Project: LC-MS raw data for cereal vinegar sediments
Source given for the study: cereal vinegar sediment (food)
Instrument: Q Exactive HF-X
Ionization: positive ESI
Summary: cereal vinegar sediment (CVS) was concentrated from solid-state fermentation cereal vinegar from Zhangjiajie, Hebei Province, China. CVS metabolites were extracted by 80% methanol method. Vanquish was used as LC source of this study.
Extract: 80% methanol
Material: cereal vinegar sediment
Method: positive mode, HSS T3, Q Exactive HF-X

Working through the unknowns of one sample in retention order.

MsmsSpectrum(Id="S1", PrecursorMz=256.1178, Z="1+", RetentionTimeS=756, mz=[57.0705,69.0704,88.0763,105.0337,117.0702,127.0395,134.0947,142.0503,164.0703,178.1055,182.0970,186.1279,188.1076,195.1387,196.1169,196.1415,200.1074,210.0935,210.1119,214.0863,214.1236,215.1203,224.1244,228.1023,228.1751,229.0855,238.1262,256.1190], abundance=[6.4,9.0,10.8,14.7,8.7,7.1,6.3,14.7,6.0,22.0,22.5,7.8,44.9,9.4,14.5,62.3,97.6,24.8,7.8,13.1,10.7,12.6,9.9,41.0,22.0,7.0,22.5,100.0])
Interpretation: Tentative composition C12H18NO5+. Another ion of the same compound would help confirm this.

MsmsSpectrum(Id="S2", PrecursorMz=230.1020, Z="1+", RetentionTimeS=756, mz=[72.0817,81.0341,86.0608,86.0975,97.0291,98.0607,99.0447,105.0706,121.0654,121.9735,147.9526,151.0756,152.0908,162.0921,165.9637,166.0877,172.1127,182.0824,184.0842,184.1133,194.0819,194.1015,202.0582,202.0883,202.1234,212.0916,212.1092,212.1293], abundance=[15.5,15.9,53.0,14.7,18.5,64.3,14.4,57.4,12.3,13.3,18.2,11.9,39.2,29.8,15.7,15.6,77.1,36.8,24.9,50.3,100.0,32.2,24.9,13.1,19.2,28.1,35.1,18.3], ion=["C4H10N+","C5H5O+","C4H8NO+","C5H12N+","C5H5O2+","C5H8NO+","C5H7O2+","C8H9+","C8H9O+","","","C9H11O2+ (loss of CH5NO3)","","","","C9H12NO2+ (loss of CH2O2 + H2O)","","C9H12NO3+ (loss of CH4O2)","","","C10H12NO3+ (loss of 2 H2O)","","","","","","",""])
Interpretation: The ion is C10H16NO5+. This scan alone may not settle the call. (p = 0.97)

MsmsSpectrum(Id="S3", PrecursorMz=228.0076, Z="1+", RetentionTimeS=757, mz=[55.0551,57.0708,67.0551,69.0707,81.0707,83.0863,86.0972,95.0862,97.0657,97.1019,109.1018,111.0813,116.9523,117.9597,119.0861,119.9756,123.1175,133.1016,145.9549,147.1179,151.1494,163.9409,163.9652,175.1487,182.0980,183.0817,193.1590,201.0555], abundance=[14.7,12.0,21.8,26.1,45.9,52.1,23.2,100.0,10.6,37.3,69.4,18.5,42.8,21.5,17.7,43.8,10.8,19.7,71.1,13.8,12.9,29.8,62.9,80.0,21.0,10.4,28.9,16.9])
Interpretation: Formula: undetermined. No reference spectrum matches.

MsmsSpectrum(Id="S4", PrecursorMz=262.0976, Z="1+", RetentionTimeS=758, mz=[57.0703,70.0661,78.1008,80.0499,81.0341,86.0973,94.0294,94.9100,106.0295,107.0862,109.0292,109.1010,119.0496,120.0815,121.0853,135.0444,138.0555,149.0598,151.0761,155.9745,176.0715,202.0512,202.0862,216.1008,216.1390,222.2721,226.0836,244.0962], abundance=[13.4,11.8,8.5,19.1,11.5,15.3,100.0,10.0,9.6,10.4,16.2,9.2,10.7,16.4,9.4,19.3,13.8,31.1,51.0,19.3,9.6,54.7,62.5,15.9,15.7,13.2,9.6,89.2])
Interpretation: Fragments with one fitting formula: 151.0761 C9H11O2+, 138.0555 C7H8NO2+, 120.0815 C8H10N+, 109.0292 C6H5O2+, 107.0862 C8H11+, 94.0294 C5H4NO+, 86.0973 C5H12N+, 81.0341 C5H5O+, 80.0499 C5H6N+, 57.0703 C4H9+. Often a marker: 120.0815 (phenylalanine immonium), 86.0973 (leucine or isoleucine immonium); isomers are possible. Formula: undetermined. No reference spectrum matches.

MsmsSpectrum(Id="S5", PrecursorMz=423.2715, Z="1+", RetentionTimeS=758, mz=[57.0707,67.0549,69.0706,72.0820,81.0705,95.0860,109.1020,121.1011,135.1176,147.1178,149.1326,161.1314,363.2514,364.1167,423.2757], abundance=[6.1,4.3,7.5,4.5,7.0,11.0,7.6,4.0,5.6,6.0,8.0,5.2,43.1,13.6,100.0], ion=["C4H9+","C5H7+","C5H9+","","C6H9+","C7H11+","C8H13+","C9H13+","C10H15+","C11H15+","C11H17+","","C20H36NaO4+ (loss of C2H4O2)","","precursor"])
Interpretation: Tentative composition C22H40NaO6+. (p = 0.71)

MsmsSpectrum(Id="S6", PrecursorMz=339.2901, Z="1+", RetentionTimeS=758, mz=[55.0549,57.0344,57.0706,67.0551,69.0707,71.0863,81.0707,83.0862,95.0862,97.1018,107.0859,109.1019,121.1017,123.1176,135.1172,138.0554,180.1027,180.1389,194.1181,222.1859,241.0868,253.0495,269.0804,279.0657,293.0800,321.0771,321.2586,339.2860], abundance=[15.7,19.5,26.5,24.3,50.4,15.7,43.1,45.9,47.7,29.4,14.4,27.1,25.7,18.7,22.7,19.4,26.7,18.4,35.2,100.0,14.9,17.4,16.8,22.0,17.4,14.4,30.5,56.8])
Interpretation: Fragments with one fitting formula: 138.0554 C7H8NO2+, 135.1172 C10H15+, 123.1176 C9H15+, 121.1017 C9H13+, 109.1019 C8H13+, 107.0859 C8H11+, 97.1018 C7H13+, 95.0862 C7H11+, 83.0862 C6H11+, 81.0707 C6H9+, 71.0863 C5H11+, 69.0707 C5H9+, 67.0551 C5H7+, 57.0706 C4H9+, 55.0549 C4H7+. Formula: undetermined. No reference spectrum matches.

MsmsSpectrum(Id="S7", PrecursorMz=302.2683, Z="1+", RetentionTimeS=759, mz=[57.0707,60.0452,69.0706,71.0863,74.0608,81.0705,85.1019,86.0970,88.0763,93.0705,102.0554,109.1019,116.0705,120.0660,135.1177,180.1024,205.1600,212.1074,240.1026,256.1357,256.1703,256.2641,257.1732,274.1448,275.1757,284.2958,285.2203,302.2704], abundance=[18.4,2.9,3.3,13.4,29.7,4.0,7.5,2.6,3.7,3.2,4.6,3.6,3.1,53.1,2.6,3.0,2.5,5.7,9.1,2.6,6.7,15.9,3.2,2.6,8.0,3.3,2.5,100.0], ion=["C4H9+","C2H6NO+","C5H9+","C5H11+","C3H8NO+","C6H9+","C6H13+","C5H12N+","C4H10NO+","C7H9+","C4H8NO2+","C8H13+","C5H10NO2+","C4H10NO3+","C10H15+","","","","","","","C16H34NO+ (loss of CH2O2)","","","","","","precursor"])
Interpretation: [M+H]+ of C17H35NO3; probably CCCCCCCCCCCCCNC(C(=O)O)C(C)O or a near isomer. (p = 0.74).
Structure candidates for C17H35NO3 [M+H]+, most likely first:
  CCCCCCCCCCCCCNC(C(=O)O)C(C)O: 16%
  none of these: 84%

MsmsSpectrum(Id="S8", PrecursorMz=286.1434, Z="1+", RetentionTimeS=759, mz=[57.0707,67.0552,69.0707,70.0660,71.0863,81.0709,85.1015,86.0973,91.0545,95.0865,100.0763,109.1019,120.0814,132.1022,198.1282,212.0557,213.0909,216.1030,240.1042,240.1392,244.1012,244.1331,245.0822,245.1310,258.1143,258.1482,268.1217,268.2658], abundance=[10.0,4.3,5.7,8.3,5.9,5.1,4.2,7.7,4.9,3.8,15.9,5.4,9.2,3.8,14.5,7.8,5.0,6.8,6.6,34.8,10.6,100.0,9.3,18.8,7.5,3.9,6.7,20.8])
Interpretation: Ion C17H20NO3+, likely [M+H]+ of C17H19NO3; structure open.

MsmsSpectrum(Id="S9", PrecursorMz=183.1127, Z="1+", RetentionTimeS=760, mz=[72.9379,97.9694,100.9574,113.9642,118.9678,123.0922,131.9748,135.0921,139.0870,141.9590,141.9838,159.9697,165.1027,183.1132], abundance=[5.7,6.4,3.5,22.6,28.4,7.3,2.3,12.2,3.4,14.2,19.8,5.3,72.9,100.0], ion=["","","","","","C7H11N2+ (loss of C2H4O2)","","C8H11N2+ (loss of CH4O2)","C7H11N2O+ (loss of C2H4O)","","","","C9H13N2O+ (loss of H2O)","precursor"])
Interpretation: Tentative composition C9H15N2O2+. (p = 0.71)

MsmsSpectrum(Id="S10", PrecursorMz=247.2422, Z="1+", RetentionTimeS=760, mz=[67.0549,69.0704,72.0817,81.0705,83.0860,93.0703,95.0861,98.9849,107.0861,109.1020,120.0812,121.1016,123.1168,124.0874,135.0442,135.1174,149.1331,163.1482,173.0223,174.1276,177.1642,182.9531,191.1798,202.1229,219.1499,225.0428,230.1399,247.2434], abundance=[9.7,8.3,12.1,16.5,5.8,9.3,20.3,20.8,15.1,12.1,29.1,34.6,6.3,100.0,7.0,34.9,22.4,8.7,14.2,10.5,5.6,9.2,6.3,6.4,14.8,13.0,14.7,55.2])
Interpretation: Fragments with one fitting formula: 149.1331 C11H17+, 135.1174 C10H15+, 123.1168 C9H15+, 121.1016 C9H13+, 109.1020 C8H13+, 107.0861 C8H11+, 95.0861 C7H11+, 93.0703 C7H9+, 83.0860 C6H11+, 81.0705 C6H9+, 69.0704 C5H9+, 67.0549 C5H7+. Formula: undetermined. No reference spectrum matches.

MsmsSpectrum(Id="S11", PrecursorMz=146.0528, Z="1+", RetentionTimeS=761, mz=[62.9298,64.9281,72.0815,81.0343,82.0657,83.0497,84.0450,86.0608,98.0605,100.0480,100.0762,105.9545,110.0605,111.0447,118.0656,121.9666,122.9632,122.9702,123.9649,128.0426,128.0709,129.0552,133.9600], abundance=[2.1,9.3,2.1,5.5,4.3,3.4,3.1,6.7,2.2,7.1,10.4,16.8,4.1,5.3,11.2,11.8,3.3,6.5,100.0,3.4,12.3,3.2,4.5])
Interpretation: Tentative composition C6H9O4+. What was isolated is the M+1 isotope of that ion.

MsmsSpectrum(Id="S12", PrecursorMz=284.1485, Z="1+", RetentionTimeS=761, mz=[57.0708,69.0341,69.0707,71.0863,81.0707,83.0866,85.0658,85.1021,88.0765,95.0858,97.1021,109.1019,121.0652,125.9736,130.0866,137.0603,188.1075,195.1123,196.0987,200.1079,214.8890,233.9000,238.1815,242.1172,243.0036,243.1508,256.1697,284.1512], abundance=[39.8,13.6,30.4,29.0,21.2,16.8,15.3,12.6,41.2,23.0,23.8,20.1,11.8,13.9,19.5,72.9,13.0,12.9,13.0,12.6,15.7,20.0,40.1,12.1,15.1,37.9,100.0,64.0], ion=["C4H9+","C4H5O+","C5H9+","C5H11+","C6H9+","C6H11+","C5H9O+","C6H13+","C4H10NO+","C7H11+","C7H13+","C8H13+","C8H9O+","","C6H12NO2+","C8H9O2+","C12H14NO+ (loss of C2H8O4)","","C10H14NO3+ (loss of C4H8O2)","C13H14NO+ (loss of CH8O4)","","","","","","","","precursor"])
Interpretation: Tentative composition C14H22NO5+. (p = 0.56)

MsmsSpectrum(Id="S13", PrecursorMz=299.2577, Z="1+", RetentionTimeS=762, mz=[55.0551,57.0343,57.0707,60.0451,67.0550,69.0708,71.0863,81.0706,83.0863,85.1020,89.0604,95.0863,97.1019,107.0861,109.1016,111.1171,123.1171,137.1329,149.1329,188.1078,228.1379,239.1070,243.2328,244.0977,254.1548,268.2643,282.2796,299.2592], abundance=[6.0,23.3,71.3,19.3,12.7,31.8,56.3,34.9,27.2,33.1,4.6,41.3,23.2,4.6,28.6,10.9,15.1,7.8,4.9,36.3,5.9,5.1,11.7,14.3,34.8,100.0,28.5,99.8], ion=["C4H7+","C3H5O+","C4H9+","","C5H7+","C5H9+","C5H11+","C6H9+","C6H11+","C6H13+","","C7H11+","C7H13+","C8H11+","C8H13+","C8H15+","C9H15+","C10H17+","C11H17+","","","","C15H31O2+ (loss of C3H4O)","","","","","precursor"])
Interpretation: The ion is C18H35O3+. Class: Glycerolipids. (p = 1.00)

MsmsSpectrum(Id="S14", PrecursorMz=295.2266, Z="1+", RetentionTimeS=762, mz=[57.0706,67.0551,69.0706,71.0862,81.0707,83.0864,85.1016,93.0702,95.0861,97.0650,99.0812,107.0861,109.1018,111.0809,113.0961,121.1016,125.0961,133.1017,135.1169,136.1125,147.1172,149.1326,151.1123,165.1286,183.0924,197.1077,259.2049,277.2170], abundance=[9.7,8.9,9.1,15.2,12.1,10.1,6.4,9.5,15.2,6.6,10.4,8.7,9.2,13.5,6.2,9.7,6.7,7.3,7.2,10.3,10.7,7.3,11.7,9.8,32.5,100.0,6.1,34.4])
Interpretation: Mass differences fit H2O to 277.2170. Fragments with one fitting formula: 165.1286 C11H17O+, 151.1123 C10H15O+, 149.1326 C11H17+, 147.1172 C11H15+, 135.1169 C10H15+, 133.1017 C10H13+, 121.1016 C9H13+, 111.0809 C7H11O+, 109.1018 C8H13+, 107.0861 C8H11+, 99.0812 C6H11O+, 97.0650 C6H9O+, 95.0861 C7H11+, 93.0702 C7H9+, 85.1016 C6H13+, 83.0864 C6H11+, 81.0707 C6H9+, 71.0862 C5H11+, 69.0706 C5H9+, 67.0551 C5H7+, 57.0706 C4H9+. Formula: undetermined. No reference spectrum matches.

MsmsSpectrum(Id="S15", PrecursorMz=227.1754, Z="1+", RetentionTimeS=763, mz=[67.0552,69.0705,70.0658,81.0343,81.0705,83.0862,86.0972,95.0861,97.1016,109.1016,116.9525,117.9596,119.9755,141.9840,145.9549,154.1595,161.9704,163.9411,163.9654,171.0810,175.1483,181.0981,182.1550,185.1305,199.0762,199.1814,209.0935,227.1777], abundance=[11.2,15.6,19.5,31.7,20.0,25.2,100.0,33.6,13.0,20.1,28.5,12.7,26.3,12.2,45.5,18.4,13.4,16.4,46.7,20.2,27.5,13.9,24.5,11.4,26.9,25.6,16.5,97.0], ion=["C5H7+","C5H9+","C4H8N+","C5H5O+","C6H9+","C6H11+","C5H12N+","C7H11+","C7H13+","C8H13+","","","","","","C10H20N+ (loss of C2H3NO2)","","","","","","","C11H20NO+ (loss of CH3NO)","","","C11H23N2O+ (loss of CO)","","precursor"])
Interpretation: Tentative composition C12H23N2O2+. Class: Carboxylic acids and derivatives. (p = 0.59).
Structure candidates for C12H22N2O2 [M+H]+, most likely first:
  Cyclo-(Leu-Ile), CCC(C)C1N=C(O)C(CC(C)C)N=C1O: 13%
  Cyclo(L-leucyl-leucyl), CC(C)CC1NC(=O)C(CC(C)C)NC1=O: 9%
  none of these: 78%

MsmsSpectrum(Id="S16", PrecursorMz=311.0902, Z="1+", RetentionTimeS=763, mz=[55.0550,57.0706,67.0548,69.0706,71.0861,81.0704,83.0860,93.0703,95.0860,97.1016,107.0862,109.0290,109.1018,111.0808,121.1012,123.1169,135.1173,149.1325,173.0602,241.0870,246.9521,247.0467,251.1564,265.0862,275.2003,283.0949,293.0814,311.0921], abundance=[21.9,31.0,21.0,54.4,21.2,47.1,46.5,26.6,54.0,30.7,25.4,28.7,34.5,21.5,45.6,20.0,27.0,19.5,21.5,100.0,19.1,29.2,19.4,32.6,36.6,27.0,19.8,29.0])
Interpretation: Tentative composition C18H15O5+.

MsmsSpectrum(Id="S17", PrecursorMz=357.2631, Z="1+", RetentionTimeS=764, mz=[81.0707,93.0706,95.0862,107.0860,109.1017,121.1018,123.1172,133.1019,135.1173,147.1173,149.1329,161.1333,163.1484,175.1490,195.1389,198.0629,201.1644,215.1806,221.1554,243.0892,243.2113,247.1704,261.1862,261.2222,275.2003,279.2328,297.2437,340.1177], abundance=[38.0,16.0,46.8,23.6,43.3,30.4,17.5,17.7,42.5,27.7,45.0,41.7,24.4,23.1,20.6,18.8,23.6,33.6,19.0,34.1,23.3,37.8,33.0,26.6,23.5,100.0,18.2,28.2], ion=["C6H9+","C7H9+","C7H11+","C8H11+","C8H13+","C9H13+","C9H15+","C10H13+","C10H15+","C11H15+","C11H17+","C12H17+","C12H19+","C13H19+","C12H19O2+","","","","","","C18H27+","","C17H25O2+ (loss of C3H12O3)","C18H29O+ (loss of C2H8O4)","","C18H31O2+ (loss of C2H6O3)","C18H33O3+ (loss of C2H4O2)",""])
Interpretation: Ion C20H37O5+, likely [M+H]+ of C20H36O5; structure open. (p = 0.78)

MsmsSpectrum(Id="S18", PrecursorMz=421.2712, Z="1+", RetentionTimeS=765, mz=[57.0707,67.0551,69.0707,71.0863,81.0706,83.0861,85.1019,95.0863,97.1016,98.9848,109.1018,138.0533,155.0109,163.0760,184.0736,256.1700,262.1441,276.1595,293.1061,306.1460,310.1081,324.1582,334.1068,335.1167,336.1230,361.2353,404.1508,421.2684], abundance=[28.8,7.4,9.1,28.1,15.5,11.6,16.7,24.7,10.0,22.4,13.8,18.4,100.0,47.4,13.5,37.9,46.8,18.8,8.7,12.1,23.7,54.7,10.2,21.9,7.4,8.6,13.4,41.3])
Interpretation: Fragments with one fitting formula: 109.1018 C8H13+, 97.1016 C7H13+, 95.0863 C7H11+, 85.1019 C6H13+, 83.0861 C6H11+, 81.0706 C6H9+, 71.0863 C5H11+, 69.0707 C5H9+, 57.0707 C4H9+. Formula: undetermined. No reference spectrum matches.

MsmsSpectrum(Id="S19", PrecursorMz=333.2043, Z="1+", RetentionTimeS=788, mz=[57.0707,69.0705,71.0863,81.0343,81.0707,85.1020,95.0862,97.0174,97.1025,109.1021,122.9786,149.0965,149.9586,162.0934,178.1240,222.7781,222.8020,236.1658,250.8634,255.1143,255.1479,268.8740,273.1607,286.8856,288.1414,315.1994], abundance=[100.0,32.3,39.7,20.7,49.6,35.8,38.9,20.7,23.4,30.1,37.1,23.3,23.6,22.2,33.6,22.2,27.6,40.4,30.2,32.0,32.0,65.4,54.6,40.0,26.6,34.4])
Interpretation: Fragments with one fitting formula: 149.0965 C10H13O+, 109.1021 C8H13+, 95.0862 C7H11+, 85.1020 C6H13+, 81.0707 C6H9+, 81.0343 C5H5O+, 71.0863 C5H11+, 69.0705 C5H9+, 57.0707 C4H9+. Formula: undetermined. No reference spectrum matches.
